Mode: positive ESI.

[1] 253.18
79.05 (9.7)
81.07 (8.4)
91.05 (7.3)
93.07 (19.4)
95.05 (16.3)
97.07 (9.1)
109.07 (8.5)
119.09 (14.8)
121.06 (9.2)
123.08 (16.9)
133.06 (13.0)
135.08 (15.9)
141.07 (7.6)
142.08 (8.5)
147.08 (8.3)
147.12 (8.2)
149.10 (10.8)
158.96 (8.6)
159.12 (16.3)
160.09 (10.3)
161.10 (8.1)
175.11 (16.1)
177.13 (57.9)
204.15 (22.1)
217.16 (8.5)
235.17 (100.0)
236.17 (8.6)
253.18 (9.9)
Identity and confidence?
Ion C15H25O3+, likely [M+H]+ of C15H24O3; structure open. It comes off at 2.5 min.

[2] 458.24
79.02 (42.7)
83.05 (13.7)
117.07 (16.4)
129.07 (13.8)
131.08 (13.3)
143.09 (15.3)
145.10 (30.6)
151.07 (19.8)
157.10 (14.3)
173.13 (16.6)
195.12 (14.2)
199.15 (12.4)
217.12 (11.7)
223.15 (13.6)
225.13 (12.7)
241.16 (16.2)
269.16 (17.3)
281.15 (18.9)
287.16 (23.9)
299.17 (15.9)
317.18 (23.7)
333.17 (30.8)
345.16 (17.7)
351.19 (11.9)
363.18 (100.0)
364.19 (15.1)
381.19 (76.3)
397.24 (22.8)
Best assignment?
Best ion formula, uncertain: C22H36NO9+. It comes off at 2.6 min.

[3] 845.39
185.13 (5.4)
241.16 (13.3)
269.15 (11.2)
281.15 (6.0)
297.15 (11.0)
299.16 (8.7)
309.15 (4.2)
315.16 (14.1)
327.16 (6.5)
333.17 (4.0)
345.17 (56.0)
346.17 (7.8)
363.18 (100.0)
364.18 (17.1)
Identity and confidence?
Best ion formula, uncertain: C42H62NaO16+. Another ion of the same compound would help confirm this. It comes off at 2.8 min.

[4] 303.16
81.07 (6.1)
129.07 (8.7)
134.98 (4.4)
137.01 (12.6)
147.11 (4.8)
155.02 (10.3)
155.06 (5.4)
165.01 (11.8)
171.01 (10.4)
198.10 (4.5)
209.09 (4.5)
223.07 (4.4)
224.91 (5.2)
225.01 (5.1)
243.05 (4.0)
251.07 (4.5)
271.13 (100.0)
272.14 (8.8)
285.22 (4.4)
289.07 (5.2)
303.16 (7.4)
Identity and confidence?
Best ion formula, uncertain: C16H24NaO4+. It comes off at 3.3 min.

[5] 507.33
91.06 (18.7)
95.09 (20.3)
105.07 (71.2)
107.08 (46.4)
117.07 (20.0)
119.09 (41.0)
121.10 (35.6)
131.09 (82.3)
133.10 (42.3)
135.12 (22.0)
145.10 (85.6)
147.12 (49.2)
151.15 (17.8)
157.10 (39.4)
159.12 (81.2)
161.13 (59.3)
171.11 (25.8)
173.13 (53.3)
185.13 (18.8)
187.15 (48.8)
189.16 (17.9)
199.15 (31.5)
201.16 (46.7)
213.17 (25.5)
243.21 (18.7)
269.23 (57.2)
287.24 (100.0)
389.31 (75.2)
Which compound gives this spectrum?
Best ion formula, uncertain: C29H47O7+. It comes off at 3.5 min.

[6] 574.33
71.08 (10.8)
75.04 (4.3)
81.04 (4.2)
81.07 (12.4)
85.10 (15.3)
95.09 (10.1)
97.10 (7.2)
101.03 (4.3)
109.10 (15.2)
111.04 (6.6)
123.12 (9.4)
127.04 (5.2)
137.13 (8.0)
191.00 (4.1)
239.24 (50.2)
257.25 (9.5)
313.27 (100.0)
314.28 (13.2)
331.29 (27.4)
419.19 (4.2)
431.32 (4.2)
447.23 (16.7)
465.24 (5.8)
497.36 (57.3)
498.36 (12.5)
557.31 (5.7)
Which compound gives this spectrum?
Best ion formula, uncertain: C25H52NO11S+. It comes off at 3.9 min.

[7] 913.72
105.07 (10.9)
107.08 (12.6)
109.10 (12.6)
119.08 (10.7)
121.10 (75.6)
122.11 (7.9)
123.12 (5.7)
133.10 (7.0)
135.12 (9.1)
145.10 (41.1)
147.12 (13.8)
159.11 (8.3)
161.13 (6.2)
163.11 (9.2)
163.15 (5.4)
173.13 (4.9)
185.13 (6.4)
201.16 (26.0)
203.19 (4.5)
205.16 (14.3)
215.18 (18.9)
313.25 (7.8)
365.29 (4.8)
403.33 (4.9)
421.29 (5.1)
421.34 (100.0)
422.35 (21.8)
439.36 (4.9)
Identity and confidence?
Best ion formula, uncertain: C60H97O6+. This scan alone may not settle the call. It comes off at 4.6 min.
Candidates for C30H48O3 [2M+H]+, with the chance of each: Oleanolic acid, CC1(C)CCC2(C(=O)O)CCC3(C)C(=CCC4C5(C)CCC(O)C(C)(C)C5CCC43C)C2C1 30%; Ursolic acid, CC1CCC2(C(=O)O)CCC3(C)C(=CCC4C5(C)CCC(O)C(C)(C)C5CCC43C)C2C1C 21%; Katonic acid, CC1(C(=O)O)CCC2(C)CCC3(C)C(=CCC4C5(C)CCC(O)C(C)(C)C5CCC43C)C2C1 4%; other 45%

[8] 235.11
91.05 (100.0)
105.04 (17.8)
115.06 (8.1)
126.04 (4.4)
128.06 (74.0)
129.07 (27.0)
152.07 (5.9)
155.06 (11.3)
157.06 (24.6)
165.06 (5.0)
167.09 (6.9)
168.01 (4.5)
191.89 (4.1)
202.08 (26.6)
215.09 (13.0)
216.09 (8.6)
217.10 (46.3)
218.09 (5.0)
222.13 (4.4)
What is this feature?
Ion C17H15O+, likely [M+H]+ of C17H14O; structure open. It comes off at 4.8 min.
Candidates for C17H14O [M+H]+, with the chance of each: 2-benzylidene-3,4-dihydronaphthalen-1-one, O=C1C(=Cc2ccccc2)CCc2ccccc21 18%; other 82%

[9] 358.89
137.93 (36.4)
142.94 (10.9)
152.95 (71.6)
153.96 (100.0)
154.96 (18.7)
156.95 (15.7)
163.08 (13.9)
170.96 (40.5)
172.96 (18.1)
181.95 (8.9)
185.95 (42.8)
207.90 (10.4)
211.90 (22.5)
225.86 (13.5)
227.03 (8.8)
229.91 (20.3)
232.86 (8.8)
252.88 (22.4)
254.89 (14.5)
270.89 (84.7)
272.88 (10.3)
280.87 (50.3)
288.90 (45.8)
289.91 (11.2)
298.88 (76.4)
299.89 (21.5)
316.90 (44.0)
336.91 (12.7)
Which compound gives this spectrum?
Reads as inorganic or metal-containing ion. This scan alone may not settle the call. It comes off at 5.8 min.

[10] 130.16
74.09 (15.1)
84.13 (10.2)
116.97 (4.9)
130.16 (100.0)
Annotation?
Composition C8H20N+; not identified further. It comes off at 7.7 min.

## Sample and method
Mass spectrometer: Maxis II HD Bruker q-TOF
Study design: A library of pure natural product standards isolated from various species was analyzed by untargeted LC-MS/MS in positive ion mode to build spectral libraries. of 96-well plates were pooled by column, and blank runs are included.
Run type: standard
Title: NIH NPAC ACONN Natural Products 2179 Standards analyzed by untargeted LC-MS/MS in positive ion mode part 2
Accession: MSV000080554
